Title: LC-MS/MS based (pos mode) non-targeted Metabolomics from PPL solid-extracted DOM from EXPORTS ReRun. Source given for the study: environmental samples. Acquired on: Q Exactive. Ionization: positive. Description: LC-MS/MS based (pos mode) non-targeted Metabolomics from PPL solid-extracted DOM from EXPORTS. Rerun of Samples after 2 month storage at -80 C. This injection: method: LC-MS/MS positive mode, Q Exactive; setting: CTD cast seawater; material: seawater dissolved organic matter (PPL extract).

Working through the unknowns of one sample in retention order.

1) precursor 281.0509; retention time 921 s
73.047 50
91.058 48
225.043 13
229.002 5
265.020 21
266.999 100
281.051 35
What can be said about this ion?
Reads as siloxane background ion. Estimated probability 0.95.

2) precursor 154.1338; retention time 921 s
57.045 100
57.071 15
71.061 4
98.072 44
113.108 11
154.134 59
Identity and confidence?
Mass differences fit C4H8 to 98.072. C8H16N3+; most likely C8H15N3 as [M+H]+. No structure assigned. Estimated probability 0.89.

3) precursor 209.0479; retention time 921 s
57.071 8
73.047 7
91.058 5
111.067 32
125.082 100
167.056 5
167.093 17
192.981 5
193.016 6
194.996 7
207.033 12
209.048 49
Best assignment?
Low-mass fragments fit 111.067 C4H7N4+.

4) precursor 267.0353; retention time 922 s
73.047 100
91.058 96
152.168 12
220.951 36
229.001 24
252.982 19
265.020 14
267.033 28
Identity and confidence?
Likely iron adduct ion: FeC8H19O4S+. This scan alone may not settle the call. Estimated probability 0.83.

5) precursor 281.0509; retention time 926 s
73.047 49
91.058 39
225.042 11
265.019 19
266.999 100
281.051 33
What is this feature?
Reads as siloxane background ion. Estimated probability 0.95.

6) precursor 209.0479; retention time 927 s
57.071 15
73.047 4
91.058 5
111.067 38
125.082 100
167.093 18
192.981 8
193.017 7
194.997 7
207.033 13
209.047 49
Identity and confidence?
Low-mass fragments fit 111.067 C4H7N4+.

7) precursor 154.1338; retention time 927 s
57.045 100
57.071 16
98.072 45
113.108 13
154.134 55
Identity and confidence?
Mass differences fit C4H8 to 98.072. C8H16N3+; most likely C8H15N3 as [M+H]+. No structure assigned. Estimated probability 0.90.

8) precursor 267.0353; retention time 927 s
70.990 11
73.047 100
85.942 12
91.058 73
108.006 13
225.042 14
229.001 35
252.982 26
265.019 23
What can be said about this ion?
Likely iron adduct ion: FeC8H19O4S+. This scan alone may not settle the call. Estimated probability 0.83.

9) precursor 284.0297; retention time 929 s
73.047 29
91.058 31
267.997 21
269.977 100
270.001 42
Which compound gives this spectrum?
Reads as inorganic or metal-containing ion. This scan alone may not settle the call. Estimated probability 0.78.

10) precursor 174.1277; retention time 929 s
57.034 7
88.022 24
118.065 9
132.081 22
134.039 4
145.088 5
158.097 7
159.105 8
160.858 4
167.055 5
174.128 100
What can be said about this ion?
Mass differences fit C3H6 to 132.081, C4H8 to 118.065. Likely 2,2,4-Trimethyl-1,2-dihydroquinoline, CC1=CC(C)(C)Nc2ccccc21 (C12H15N, [M+H]+). Estimated probability 0.70.
Structure candidates for C12H15N [M+H]+, most likely first: 2,2,4-Trimethyl-1,2-dihydroquinoline, CC1=CC(C)(C)Nc2ccccc21, p=0.70 | something else, p=0.30

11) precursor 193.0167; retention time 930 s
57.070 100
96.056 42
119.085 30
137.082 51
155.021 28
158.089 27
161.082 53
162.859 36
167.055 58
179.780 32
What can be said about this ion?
Reads as siloxane background ion. This scan alone may not settle the call. Estimated probability 0.93.

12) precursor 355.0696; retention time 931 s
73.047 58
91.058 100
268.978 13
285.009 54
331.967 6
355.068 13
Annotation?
Reads as siloxane background ion. Estimated probability 0.95.

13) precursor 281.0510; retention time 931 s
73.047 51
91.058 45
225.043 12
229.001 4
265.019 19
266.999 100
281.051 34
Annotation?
Reads as siloxane background ion. Estimated probability 0.95.

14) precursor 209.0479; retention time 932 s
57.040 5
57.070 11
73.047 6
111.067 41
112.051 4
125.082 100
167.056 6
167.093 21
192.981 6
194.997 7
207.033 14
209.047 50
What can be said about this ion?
Low-mass fragments fit 111.067 C4H7N4+, 57.070 C4H9+.

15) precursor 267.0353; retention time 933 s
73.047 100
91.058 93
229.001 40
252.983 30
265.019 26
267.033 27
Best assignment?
Likely iron adduct ion: FeC8H19O4S+. This scan alone may not settle the call. Estimated probability 0.83.

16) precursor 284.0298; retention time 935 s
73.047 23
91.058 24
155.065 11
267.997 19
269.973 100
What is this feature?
Reads as inorganic or metal-containing ion. This scan alone may not settle the call. Estimated probability 0.78.

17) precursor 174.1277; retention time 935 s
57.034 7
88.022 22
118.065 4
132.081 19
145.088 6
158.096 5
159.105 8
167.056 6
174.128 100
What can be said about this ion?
Mass differences fit C3H6 to 132.081, C4H8 to 118.065. Likely 2,2,4-Trimethyl-1,2-dihydroquinoline, CC1=CC(C)(C)Nc2ccccc21 (C12H15N, [M+H]+). Estimated probability 0.71.
Structure candidates for C12H15N [M+H]+, most likely first: 2,2,4-Trimethyl-1,2-dihydroquinoline, CC1=CC(C)(C)Nc2ccccc21, p=0.71 | something else, p=0.29

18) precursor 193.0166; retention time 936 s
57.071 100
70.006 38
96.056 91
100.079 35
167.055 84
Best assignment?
Reads as siloxane background ion. This scan alone may not settle the call. Estimated probability 0.93.

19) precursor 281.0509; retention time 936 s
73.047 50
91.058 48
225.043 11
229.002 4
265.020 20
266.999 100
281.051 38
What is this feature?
Reads as siloxane background ion. Estimated probability 0.95.

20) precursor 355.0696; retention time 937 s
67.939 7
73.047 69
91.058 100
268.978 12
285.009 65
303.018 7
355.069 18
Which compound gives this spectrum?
Reads as siloxane background ion. Estimated probability 0.95.

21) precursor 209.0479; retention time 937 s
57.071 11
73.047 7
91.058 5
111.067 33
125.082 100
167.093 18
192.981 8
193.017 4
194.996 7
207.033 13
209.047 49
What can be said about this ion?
Low-mass fragments fit 111.067 C4H7N4+, 57.071 C4H9+.

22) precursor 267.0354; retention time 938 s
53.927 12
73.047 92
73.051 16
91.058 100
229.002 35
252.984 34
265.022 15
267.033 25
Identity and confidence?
Likely iron adduct ion: FeC8H19O4S+. This scan alone may not settle the call. Estimated probability 0.83.

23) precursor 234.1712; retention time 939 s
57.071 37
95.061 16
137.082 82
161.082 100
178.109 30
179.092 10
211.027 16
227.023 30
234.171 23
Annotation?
Mass differences fit C4H8 to 178.109. C12H20N5+; most likely C12H19N5 as [M+H]+. No structure assigned. Estimated probability 0.75.

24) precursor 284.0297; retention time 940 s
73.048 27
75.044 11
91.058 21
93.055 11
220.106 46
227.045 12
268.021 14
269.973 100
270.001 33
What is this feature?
Reads as inorganic or metal-containing ion. This scan alone may not settle the call. Estimated probability 0.78.

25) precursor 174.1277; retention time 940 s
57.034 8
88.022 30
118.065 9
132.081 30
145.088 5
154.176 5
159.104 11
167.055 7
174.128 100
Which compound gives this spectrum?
Mass differences fit C3H6 to 132.081, C4H8 to 118.065. Ion formula C12H16N+; adduct and structure open. This scan alone may not settle the call. Estimated probability 0.98.
Structure candidates for C12H15N [M+H]+, most likely first: 2,2,4-Trimethyl-1,2-dihydroquinoline, CC1=CC(C)(C)Nc2ccccc21, p=0.34 | something else, p=0.66

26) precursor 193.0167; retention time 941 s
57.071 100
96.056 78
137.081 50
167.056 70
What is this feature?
Likely magnesium adduct ion: MgC8H9O2S+. This scan alone may not settle the call. Estimated probability 0.92.

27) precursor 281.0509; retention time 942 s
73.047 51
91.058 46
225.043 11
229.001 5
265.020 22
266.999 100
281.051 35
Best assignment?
Reads as siloxane background ion. Estimated probability 0.95.

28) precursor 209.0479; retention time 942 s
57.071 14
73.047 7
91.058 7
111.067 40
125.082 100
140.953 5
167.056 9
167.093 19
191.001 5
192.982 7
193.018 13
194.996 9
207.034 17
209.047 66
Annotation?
Low-mass fragments fit 111.067 C4H7N4+.

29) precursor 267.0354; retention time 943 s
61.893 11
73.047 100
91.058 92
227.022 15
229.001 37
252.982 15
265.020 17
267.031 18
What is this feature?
Likely iron adduct ion: FeC8H19O4S+. This scan alone may not settle the call. Estimated probability 0.83.
